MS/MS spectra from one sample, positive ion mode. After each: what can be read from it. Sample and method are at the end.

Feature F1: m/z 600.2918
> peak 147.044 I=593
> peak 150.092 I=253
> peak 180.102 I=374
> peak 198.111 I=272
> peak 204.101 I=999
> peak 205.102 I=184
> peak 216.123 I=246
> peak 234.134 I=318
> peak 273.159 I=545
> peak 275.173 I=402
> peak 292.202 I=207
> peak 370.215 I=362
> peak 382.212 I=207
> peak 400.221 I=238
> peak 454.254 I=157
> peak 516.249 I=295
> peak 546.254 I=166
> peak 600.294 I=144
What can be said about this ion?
C31H42N3O9+; most likely C31H41N3O9 as [M+H]+. No structure assigned. Estimated probability 0.89. It comes off at 3.7 min.
Peaks:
  600.294 = C31H42N3O9+ precursor
  546.254 = C28H38N2O9+•
  516.249 = C30H34N3O5+ (loss of CH8O4)
  454.254 = C22H36N3O7+
  400.221 = C22H30N3O4+
  382.212 = C22H28N3O3+
  370.215 = C26H28NO+
  292.202 = C16H26N3O2+
  273.159 = C16H21N2O2+
  234.134 = C10H20NO5+
  216.123 = C10H18NO4+
  204.101 = C12H14NO2+
  180.102 = C10H14NO2+
  147.044 = C9H7O2+
Structure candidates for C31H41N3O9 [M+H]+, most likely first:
  0.14 O=C(C=Cc1ccc(O)cc1)NCCCN(CCCCNCC(=O)C(O)C(O)C(O)CO)C(=O)C=Cc1ccc(O)cc1 (in silico)
  0.86 none of these

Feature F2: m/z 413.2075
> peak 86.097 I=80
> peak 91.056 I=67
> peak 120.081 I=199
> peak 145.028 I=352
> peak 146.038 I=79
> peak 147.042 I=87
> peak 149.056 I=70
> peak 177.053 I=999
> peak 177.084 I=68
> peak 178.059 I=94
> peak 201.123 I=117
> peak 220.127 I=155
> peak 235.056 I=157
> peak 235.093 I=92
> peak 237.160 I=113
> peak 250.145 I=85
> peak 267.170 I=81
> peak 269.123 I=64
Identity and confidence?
Ion formula probably C23H29N2O5+. This scan alone may not settle the call. It comes off at 4.1 min.

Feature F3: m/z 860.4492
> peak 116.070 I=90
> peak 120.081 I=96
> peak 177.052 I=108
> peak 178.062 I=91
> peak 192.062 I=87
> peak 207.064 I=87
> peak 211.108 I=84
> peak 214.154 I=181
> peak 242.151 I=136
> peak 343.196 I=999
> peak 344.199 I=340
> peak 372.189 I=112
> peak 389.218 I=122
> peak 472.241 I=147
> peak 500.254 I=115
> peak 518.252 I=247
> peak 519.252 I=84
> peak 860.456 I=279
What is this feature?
By mass alone: 120.081 C8H10N+, 116.070 C5H10NO2+. It comes off at 3.8 min.

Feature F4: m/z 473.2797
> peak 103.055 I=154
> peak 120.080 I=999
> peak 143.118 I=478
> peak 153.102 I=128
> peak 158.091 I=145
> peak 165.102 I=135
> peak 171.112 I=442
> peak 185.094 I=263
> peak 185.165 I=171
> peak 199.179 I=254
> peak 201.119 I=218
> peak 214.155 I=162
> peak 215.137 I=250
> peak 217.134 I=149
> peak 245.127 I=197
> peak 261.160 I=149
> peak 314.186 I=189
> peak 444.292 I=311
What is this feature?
By mass alone: 153.102 C8H13N2O+. It comes off at 3.9 min.

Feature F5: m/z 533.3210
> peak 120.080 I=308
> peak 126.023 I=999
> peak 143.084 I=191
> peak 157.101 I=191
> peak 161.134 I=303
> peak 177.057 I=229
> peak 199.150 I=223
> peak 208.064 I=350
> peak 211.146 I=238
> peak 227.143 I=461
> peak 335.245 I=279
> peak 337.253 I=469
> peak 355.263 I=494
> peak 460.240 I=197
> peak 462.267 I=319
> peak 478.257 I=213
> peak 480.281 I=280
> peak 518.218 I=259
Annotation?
Ion formula probably C29H45N2O7+. It comes off at 4.2 min.

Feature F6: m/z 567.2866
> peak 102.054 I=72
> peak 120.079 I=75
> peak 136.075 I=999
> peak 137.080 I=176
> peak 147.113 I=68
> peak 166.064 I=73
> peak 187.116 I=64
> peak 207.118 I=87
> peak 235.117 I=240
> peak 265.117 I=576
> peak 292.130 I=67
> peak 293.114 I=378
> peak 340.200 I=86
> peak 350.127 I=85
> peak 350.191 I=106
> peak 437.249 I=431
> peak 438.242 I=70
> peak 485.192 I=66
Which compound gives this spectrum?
By mass alone: 147.113 C6H15N2O2+, 102.054 C4H8NO2+. It comes off at 4.0 min.

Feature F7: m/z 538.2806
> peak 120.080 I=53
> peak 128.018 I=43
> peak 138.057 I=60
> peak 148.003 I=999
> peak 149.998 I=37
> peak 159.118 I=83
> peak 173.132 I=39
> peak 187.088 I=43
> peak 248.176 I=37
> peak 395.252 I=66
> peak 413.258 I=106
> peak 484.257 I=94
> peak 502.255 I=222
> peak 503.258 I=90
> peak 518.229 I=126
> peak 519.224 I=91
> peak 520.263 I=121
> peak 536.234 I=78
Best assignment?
C26H45NNaO7S+; most likely C26H45NO7S as [M+Na]+. No structure assigned. Class: Steroids and steroid derivatives. Estimated probability 0.79. It comes off at 4.2 min.
Peaks:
  413.258 = C19H41O7S+
  120.080 = C8H10N+

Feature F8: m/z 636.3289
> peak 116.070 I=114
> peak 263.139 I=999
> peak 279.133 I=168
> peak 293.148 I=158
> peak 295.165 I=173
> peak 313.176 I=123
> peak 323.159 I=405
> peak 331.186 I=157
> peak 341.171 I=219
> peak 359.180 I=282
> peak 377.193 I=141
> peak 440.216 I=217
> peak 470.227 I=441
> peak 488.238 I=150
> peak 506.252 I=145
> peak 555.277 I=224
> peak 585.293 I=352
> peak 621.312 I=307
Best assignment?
By mass alone: 116.070 C5H10NO2+. It comes off at 3.7 min.

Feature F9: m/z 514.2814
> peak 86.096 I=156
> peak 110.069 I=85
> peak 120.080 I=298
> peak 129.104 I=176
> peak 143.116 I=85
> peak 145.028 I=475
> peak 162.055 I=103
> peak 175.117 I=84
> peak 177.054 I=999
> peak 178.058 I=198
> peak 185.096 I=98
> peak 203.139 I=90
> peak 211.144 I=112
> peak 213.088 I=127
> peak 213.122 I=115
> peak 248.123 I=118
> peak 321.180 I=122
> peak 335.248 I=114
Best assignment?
C26H44NO7S+; most likely C26H43NO7S as [M+H]+. No structure assigned. This scan alone may not settle the call. Estimated probability 0.75. It comes off at 4.1 min.
Peaks:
  248.123 = C15H20OS+•
  185.096 = C13H13O+
  177.054 = C10H9O3+
  162.055 = C9H8NO2+
  145.028 = C9H5O2+
  120.080 = C8H10N+
  86.096 = C5H12N+
Structure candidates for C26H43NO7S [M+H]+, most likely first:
  0.09 7-oxo-taurodeoxycholate, CC(CCC(=O)NCCS(=O)(=O)O)C1CCC2C3C(=O)CC4CC(O)CCC4(C)C3CC(O)C12C
  0.05 CC(CCC(=O)NCCS(=O)(=O)O)C1CCC2C3C(=O)C(O)C4CC(O)CCC4(C)C3CCC12C (in silico)
  0.86 none of these

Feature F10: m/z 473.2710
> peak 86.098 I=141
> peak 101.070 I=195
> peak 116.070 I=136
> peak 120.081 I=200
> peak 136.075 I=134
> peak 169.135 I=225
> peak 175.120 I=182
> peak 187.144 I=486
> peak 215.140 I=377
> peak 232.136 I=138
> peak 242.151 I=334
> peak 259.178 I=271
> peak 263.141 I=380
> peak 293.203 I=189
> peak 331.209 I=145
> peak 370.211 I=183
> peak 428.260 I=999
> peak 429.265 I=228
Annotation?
By mass alone: 120.081 C8H10N+, 116.070 C5H10NO2+. It comes off at 3.8 min.

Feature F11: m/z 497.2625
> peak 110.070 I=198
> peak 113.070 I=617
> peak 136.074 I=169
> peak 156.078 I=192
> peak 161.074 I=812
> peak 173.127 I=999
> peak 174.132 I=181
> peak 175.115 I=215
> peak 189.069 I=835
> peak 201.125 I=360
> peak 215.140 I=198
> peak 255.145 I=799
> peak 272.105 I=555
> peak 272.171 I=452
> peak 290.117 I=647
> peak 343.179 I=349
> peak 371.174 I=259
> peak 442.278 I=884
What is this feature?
Ion formula probably C28H37N2O6+. This scan alone may not settle the call. It comes off at 3.8 min.

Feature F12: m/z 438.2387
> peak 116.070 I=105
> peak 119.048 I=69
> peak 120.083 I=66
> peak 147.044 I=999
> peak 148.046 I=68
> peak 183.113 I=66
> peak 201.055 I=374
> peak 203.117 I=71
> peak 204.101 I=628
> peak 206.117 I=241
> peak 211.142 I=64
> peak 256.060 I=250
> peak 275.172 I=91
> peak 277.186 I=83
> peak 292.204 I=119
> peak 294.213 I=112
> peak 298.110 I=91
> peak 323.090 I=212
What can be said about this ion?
Tentatively Dicoumaroyl Spermidine, O=C(C=Cc1ccc(O)cc1)NCCCCNCCCNC(=O)C=Cc1ccc(O)cc1 or a related isomer (C25H31N3O4, [M+H]+). Estimated probability 0.57. It comes off at 3.7 min.
Peaks:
  292.204 = C18H28O3+•
  256.060 = C14H10NO4+
  206.117 = C12H16NO2+
  204.101 = C12H14NO2+
  203.117 = C12H15N2O+
  201.055 = C12H9O3+
  183.113 = C9H15N2O2+
  147.044 = C9H7O2+
  116.070 = C5H10NO2+
Structure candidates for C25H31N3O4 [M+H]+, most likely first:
  0.26 Dicoumaroyl Spermidine, O=C(C=Cc1ccc(O)cc1)NCCCCNCCCNC(=O)C=Cc1ccc(O)cc1
  0.11 O=C1CC(c2ccc(O)cc2)NCCCN(C(=O)C=Cc2ccc(O)cc2)CCCCN1
  0.03 O=C1CC(c2ccc(O)cc2)NCCCCN(C(=O)C=Cc2ccc(O)cc2)CCCN1 (in silico)
  0.60 none of these

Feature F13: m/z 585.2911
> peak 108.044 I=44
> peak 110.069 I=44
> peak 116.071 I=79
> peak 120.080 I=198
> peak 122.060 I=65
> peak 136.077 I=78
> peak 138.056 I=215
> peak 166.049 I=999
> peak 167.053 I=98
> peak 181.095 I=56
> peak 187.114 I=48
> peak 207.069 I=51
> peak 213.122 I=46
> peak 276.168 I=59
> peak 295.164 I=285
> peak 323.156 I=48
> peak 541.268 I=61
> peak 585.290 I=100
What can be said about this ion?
By mass alone: 122.060 C7H8NO+, 120.080 C8H10N+, 116.071 C5H10NO2+. It comes off at 4.0 min.

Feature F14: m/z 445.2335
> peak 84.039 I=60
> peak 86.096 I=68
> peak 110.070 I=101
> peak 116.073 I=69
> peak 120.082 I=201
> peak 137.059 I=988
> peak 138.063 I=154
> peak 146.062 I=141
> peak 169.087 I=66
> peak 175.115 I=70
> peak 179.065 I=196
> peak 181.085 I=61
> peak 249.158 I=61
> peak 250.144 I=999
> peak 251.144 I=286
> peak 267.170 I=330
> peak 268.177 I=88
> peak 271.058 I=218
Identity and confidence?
[M+H]+ of C24H32N2O6; best candidate, uncertain: JBIR-94, COc1cc(CCC(=O)NCCCCNC(=O)CCc2ccc(O)c(OC)c2)ccc1O. Class: Phenols. Estimated probability 0.56. It comes off at 3.9 min.
Peaks:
  267.170 = C14H23N2O3+
  251.144 = C18H19O+
  250.144 = C14H20NO3+
  181.085 = C10H13O3+
  179.065 = C5H11N2O5+
  137.059 = C8H9O2+
  86.096 = C5H12N+
Structure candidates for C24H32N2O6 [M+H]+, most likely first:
  0.56 JBIR-94, COc1cc(CCC(=O)NCCCCNC(=O)CCc2ccc(O)c(OC)c2)ccc1O
  0.03 COc1ccc(CCC(=O)NCCCCNC(=O)CCc2ccc(OC)c(O)c2)cc1O (in silico)
  0.41 none of these

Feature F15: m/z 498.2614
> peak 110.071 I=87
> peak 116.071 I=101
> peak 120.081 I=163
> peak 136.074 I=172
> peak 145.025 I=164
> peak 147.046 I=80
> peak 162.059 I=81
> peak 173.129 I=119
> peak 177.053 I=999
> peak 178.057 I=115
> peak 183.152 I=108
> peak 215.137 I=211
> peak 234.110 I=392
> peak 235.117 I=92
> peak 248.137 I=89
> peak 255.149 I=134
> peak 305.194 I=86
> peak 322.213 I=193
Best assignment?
Tentatively Di-feruloyl-spermidine, COc1cc(C=CC(=O)NCCCCNCCCNC(=O)C=Cc2ccc(O)c(OC)c2)ccc1O or a related isomer (C27H35N3O6, [M+H]+). This scan alone may not settle the call. Estimated probability 0.70. It comes off at 3.9 min.
Peaks:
  255.149 = C16H19N2O+
  235.117 = C10H19O6+
  177.053 = C8H7N3O2+•
  173.129 = C8H17N2O2+
  145.025 = C4H5N2O4+
  120.081 = C8H10N+
  116.071 = C5H10NO2+
  110.071 = C5H8N3+
Structure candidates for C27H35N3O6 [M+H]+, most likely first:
  0.44 Di-feruloyl-spermidine, COc1cc(C=CC(=O)NCCCCNCCCNC(=O)C=Cc2ccc(O)c(OC)c2)ccc1O
  0.21 COc1cc(C=CC(=O)NCCCCN(CCCN)C(=O)C=Cc2ccc(O)c(OC)c2)ccc1O
  0.07 COc1cc(C=CC(=O)NCCCN(CCCCN)C(=O)C=Cc2ccc(O)c(OC)c2)ccc1O
  0.03 COc1cc(C=CC(=O)N(CCCCNCCCN)C(=O)C=Cc2ccc(O)c(OC)c2)ccc1O
  0.25 none of these

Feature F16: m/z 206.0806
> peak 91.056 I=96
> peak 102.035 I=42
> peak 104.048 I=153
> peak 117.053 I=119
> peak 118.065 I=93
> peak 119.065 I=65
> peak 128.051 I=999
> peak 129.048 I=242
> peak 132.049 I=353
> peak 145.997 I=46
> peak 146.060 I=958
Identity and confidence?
Ion formula probably C11H12NO3+. May be an in-source fragment. It comes off at 3.9 min.

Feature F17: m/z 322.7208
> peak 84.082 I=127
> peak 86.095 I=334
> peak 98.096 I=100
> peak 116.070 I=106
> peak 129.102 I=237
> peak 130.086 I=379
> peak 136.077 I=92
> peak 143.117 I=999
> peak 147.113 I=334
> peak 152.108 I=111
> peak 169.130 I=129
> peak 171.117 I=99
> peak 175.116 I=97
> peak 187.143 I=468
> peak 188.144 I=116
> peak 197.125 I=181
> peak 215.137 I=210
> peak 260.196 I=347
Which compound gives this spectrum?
By mass alone: 116.070 C5H10NO2+, 98.096 C6H12N+. It comes off at 3.7 min.

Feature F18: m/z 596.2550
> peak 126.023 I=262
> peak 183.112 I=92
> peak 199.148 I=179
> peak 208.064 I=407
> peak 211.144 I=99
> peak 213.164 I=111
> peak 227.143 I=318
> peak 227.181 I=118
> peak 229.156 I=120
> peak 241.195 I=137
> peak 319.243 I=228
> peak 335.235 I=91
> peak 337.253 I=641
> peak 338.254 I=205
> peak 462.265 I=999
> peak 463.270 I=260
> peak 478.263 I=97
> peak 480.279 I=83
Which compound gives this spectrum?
Tentatively 3-Sulfocholyltaurine, CC(CCC(=O)NCCS(=O)(=O)O)C1CCC2C3C(O)CC4CC(OS(=O)(=O)O)CCC4(C)C3CC(O)C12C or a related isomer (C26H45NO10S2, [M+H]+). Estimated probability 0.52. It comes off at 4.1 min.
Peaks:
  337.253 = C24H33O+
  335.235 = C24H31O+
  319.243 = C21H35S+
  241.195 = C18H25+
  227.143 = C16H19O+
  213.164 = C16H21+
  208.064 = C7H14NO4S+
  199.148 = C15H19+
Structure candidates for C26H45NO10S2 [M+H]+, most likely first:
  0.40 3-Sulfocholyltaurine, CC(CCC(=O)NCCS(=O)(=O)O)C1CCC2C3C(O)CC4CC(OS(=O)(=O)O)CCC4(C)C3CC(O)C12C
  0.13 CC(CCC(=O)NCCS(=O)(=O)O)C1CCC2C3C(OS(=O)(=O)O)CC4CC(O)CCC4(C)C3CC(O)C12C
  0.06 CC(CCC(=O)NCCS(=O)(=O)O)C1CCC2C3C(OS(=O)(=O)O)C(O)C4CC(O)CCC4(C)C3CCC12C
  0.41 none of these

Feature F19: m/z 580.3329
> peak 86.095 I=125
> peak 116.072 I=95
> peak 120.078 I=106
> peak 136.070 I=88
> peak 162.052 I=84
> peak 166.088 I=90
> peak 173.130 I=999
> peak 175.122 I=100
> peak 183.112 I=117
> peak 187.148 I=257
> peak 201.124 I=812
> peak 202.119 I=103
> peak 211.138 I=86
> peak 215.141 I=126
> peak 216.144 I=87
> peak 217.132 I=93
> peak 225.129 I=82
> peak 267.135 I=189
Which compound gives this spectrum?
Ion formula probably C28H46N5O8+. Estimated probability 0.54. It comes off at 4.0 min.
Peaks:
  267.135 = C13H19N2O4+
  215.141 = C13H17N3+•
  201.124 = C9H17N2O3+
  187.148 = C14H19+
  183.112 = C9H15N2O2+

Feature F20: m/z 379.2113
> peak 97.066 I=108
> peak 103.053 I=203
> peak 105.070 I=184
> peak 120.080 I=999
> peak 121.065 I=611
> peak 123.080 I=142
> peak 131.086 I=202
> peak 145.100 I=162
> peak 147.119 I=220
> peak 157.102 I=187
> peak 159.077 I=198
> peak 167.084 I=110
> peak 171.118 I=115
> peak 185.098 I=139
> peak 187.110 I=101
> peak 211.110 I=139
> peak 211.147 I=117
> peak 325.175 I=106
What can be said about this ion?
Ion formula probably C22H27N4O2+. Estimated probability 0.55. It comes off at 3.9 min.
Peaks:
  211.110 = C13H13N3+•
  187.110 = C11H13N3+•
  157.102 = C12H13+
  131.086 = C10H11+
  123.080 = C8H11O+
  121.065 = C8H9O+
  120.080 = C8H10N+
  105.070 = C8H9+
  103.053 = C8H7+

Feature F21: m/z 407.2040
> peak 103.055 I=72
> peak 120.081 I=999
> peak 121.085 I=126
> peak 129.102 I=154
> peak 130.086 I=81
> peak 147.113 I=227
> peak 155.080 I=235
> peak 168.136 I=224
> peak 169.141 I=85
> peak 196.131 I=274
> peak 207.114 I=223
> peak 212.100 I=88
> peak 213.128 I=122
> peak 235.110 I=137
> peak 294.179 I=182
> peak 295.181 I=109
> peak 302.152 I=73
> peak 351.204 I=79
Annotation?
By mass alone: 147.113 C6H15N2O2+, 130.086 C6H12NO2+, 120.081 C8H10N+, 103.055 C8H7+. It comes off at 4.0 min.

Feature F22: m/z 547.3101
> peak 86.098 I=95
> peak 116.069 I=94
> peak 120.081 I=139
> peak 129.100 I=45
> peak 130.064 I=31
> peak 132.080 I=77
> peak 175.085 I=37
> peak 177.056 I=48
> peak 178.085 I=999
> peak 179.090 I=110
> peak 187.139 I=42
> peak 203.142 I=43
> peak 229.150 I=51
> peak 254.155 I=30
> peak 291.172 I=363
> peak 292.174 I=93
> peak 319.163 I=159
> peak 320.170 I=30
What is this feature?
C28H43N4O7+; most likely C28H42N4O7 as [M+H]+. No structure assigned. Estimated probability 0.77. It comes off at 4.1 min.
Peaks:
  319.163 = C17H23N2O4+
  291.172 = C19H21N3+•
  178.085 = C10H12NO2+
  132.080 = C9H10N+
  120.081 = C8H10N+

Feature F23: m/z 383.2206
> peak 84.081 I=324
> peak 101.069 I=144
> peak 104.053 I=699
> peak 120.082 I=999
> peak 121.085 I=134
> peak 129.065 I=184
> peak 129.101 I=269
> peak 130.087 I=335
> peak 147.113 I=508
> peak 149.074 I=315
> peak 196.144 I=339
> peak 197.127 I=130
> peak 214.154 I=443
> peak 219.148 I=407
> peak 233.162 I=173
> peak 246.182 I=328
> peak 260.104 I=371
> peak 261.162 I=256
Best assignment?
By mass alone: 130.087 C6H12NO2+, 129.065 C5H9N2O2+, 84.081 C5H10N+. It comes off at 3.7 min.

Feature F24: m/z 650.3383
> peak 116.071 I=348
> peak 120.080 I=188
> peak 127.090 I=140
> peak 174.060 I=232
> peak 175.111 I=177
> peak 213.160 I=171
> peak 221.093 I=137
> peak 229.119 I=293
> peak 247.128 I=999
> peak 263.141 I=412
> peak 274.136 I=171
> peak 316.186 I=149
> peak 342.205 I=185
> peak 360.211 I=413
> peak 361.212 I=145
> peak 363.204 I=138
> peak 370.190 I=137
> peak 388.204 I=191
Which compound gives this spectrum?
C31H48N5O10+; most likely C31H47N5O10 as [M+H]+. No structure assigned. This scan alone may not settle the call. Estimated probability 0.75. It comes off at 3.9 min.
Peaks:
  388.204 = C12H30N5O9+
  370.190 = C21H26N2O4+•
  360.211 = C16H30N3O6+
  316.186 = C14H26N3O5+
  274.136 = C6H20N5O7+
  263.141 = C17H17N3+•
  229.119 = C10H17N2O4+
  221.093 = C11H13N2O3+
  213.160 = C11H21N2O2+
  175.111 = C12H15O+
  120.080 = C8H10N+
  116.071 = C5H10NO2+

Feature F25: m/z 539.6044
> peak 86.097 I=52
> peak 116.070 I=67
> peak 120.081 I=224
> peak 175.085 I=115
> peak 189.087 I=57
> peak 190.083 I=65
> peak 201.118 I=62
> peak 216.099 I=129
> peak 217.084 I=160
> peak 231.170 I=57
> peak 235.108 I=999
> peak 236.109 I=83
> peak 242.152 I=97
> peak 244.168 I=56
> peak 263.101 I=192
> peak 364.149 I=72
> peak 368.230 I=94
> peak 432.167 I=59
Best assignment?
By mass alone: 120.081 C8H10N+, 116.070 C5H10NO2+, 86.097 C5H12N+. It comes off at 3.8 min.

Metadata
Source: Mus musculus
MS platform: maXis
Study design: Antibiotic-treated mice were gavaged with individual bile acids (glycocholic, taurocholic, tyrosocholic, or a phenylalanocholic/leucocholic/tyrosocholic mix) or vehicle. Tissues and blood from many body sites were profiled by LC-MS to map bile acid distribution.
Run details: method: C18 reverse phase, ESI positive, maXis Impact HD; treatment: gavage of Glycocholic acid; health: healthy; extract: methanol-water (7:3); background: antibiotic treated (ampicillin, vancomycin, neomycin, metronidazole); material: colon
Study: Antibiotic Mice All Tissue
Tags: Antibiotics, Bile Acids, Mice tissue
Accession: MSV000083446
